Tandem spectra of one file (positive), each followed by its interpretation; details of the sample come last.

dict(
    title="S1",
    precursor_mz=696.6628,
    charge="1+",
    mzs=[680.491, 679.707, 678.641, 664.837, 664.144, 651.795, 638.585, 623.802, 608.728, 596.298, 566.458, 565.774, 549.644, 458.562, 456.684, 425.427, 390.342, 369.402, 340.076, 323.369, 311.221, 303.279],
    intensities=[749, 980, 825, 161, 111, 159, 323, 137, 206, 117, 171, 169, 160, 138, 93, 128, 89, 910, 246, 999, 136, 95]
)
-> Ion formula probably C47H86NO2+. tR 74.8 min.

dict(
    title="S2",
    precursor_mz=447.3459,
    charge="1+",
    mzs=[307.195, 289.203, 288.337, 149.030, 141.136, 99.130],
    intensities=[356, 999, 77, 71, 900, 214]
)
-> Ion formula probably C28H47O4+. Much of the strong signal is not assigned to this ion. tR 74.9 min.

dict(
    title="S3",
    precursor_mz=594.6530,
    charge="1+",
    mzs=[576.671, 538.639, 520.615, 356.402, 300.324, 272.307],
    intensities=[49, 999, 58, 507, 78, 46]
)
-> Ion formula probably C40H84NO+. A better scan would help confirm this. tR 75.2 min.

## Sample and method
Sample origin: Homo sapiens
Instrument: LTQ Orbitrap Velos
Treatment: icMERS-CoV infection
Method: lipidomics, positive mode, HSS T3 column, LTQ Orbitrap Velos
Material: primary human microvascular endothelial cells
Extract: MPLEx chloroform phase (lipids)
Time: 24 h
Data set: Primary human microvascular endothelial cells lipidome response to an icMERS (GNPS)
Keywords: omics, lipidomics, MERS-CoV
Accession: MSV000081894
